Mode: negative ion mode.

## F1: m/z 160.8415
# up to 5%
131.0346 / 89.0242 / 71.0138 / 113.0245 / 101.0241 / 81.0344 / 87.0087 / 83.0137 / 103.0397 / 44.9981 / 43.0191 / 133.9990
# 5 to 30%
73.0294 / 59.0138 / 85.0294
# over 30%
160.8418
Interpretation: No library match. No confident formula. RT 245 s. CE 30.

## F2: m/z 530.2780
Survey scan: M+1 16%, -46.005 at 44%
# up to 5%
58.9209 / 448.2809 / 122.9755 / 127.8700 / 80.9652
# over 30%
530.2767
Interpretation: Best ion formula, uncertain: C26H44NO8S-. A better scan would help confirm this. RT 247 s. CE 30.

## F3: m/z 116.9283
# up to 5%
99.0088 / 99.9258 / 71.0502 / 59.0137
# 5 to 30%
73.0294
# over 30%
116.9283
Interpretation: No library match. No confident formula. RT 247 s. CE 30.

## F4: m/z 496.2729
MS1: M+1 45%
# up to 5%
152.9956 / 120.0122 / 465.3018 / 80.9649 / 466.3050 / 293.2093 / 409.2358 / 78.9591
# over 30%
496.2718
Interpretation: Best ion formula, uncertain: C26H42NO6S-. Another ion of the same compound would help confirm this. RT 246 s. CE 30.

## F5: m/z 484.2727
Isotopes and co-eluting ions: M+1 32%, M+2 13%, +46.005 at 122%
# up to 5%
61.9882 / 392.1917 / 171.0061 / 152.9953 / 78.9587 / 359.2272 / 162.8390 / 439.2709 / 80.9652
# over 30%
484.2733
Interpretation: Best ion formula, uncertain: C25H42NO6S-. Another ion of the same compound would help confirm this. RT 246 s. CE 30.

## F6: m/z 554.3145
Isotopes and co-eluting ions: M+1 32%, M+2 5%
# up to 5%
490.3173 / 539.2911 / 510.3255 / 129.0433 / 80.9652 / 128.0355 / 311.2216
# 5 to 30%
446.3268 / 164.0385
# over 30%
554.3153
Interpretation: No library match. Ranked ion formulas (unconfirmed): C29H48NO7S- 0.53. The first would be C29H49NO7S as [M-H]-. If C29H48NO7S-: fragments: 510.3255 C28H48NO5S-, 490.3173 C28H44NO6-, 446.3268 C27H44NO4-, 311.2216 C18H31O4-, 164.0385 C5H10NO3S-, 128.0355 C5H6NO3-, 80.9652 HO3S-. Neutral losses: CO2 to 510.3255. RT 246 s. CE 30.

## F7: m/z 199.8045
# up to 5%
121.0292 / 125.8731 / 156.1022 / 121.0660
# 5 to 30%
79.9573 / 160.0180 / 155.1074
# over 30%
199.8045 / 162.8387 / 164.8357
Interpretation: Likely inorganic or metal-containing ion. RT 244 s. CE 30.

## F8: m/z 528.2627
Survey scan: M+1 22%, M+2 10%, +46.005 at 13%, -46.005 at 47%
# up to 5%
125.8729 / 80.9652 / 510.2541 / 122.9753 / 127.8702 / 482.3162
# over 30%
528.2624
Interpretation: Best ion formula, uncertain: C26H42NO8S-. A better scan would help confirm this. RT 247 s. CE 30.

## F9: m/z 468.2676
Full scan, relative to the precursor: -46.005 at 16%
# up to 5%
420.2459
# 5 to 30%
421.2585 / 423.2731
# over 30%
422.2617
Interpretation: Composition C25H39O8-; not identified further. What was isolated is the M+1 isotope of that ion. RT 246 s. CE 30.

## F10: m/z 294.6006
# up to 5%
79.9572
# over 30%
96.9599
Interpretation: Likely multiply charged ion. Another ion of the same compound would help confirm this. RT 246 s. CE 30.

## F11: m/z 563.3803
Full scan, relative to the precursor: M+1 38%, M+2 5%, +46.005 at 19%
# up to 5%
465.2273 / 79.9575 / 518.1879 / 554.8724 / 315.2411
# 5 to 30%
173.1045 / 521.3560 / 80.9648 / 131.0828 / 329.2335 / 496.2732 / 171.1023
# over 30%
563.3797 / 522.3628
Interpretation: Composition C30H51N4O6-; not identified further. RT 248 s. CE 30.

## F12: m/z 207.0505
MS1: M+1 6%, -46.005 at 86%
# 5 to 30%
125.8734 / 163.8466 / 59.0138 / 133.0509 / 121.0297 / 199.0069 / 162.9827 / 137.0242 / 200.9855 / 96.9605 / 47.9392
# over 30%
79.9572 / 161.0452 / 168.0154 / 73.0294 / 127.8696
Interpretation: Composition C7H11O7-; not identified further. Some main peaks are unassigned, so the spectrum may be mixed. RT 247 s. CE 30.

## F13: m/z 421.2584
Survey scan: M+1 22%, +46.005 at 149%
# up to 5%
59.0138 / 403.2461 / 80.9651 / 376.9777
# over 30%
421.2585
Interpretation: Composition C24H37O6-; not identified further. A better scan would help confirm this. RT 245 s. CE 30.

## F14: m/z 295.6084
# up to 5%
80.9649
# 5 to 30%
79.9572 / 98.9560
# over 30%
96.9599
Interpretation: Likely multiply charged ion. Another ion of the same compound would help confirm this. RT 245 s. CE 30.

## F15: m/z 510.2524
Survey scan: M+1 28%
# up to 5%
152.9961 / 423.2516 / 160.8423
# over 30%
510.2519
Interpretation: Best ion formula, uncertain: C26H40NO7S-. Another ion of the same compound would help confirm this. RT 245 s. CE 30.

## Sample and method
Sample origin: Mus musculus
Mass spectrometer: Thermo Orbitrap Exploris 120
Study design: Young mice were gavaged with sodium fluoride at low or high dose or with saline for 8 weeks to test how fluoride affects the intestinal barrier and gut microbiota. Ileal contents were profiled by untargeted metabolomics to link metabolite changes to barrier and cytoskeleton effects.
Run details: dose: 12 mg/kg; strain: C57BL/6J; extract: 80% methanol-water; time: 8 weeks; material: ileal contents; treatment: sodium fluoride (gavage)
Dataset: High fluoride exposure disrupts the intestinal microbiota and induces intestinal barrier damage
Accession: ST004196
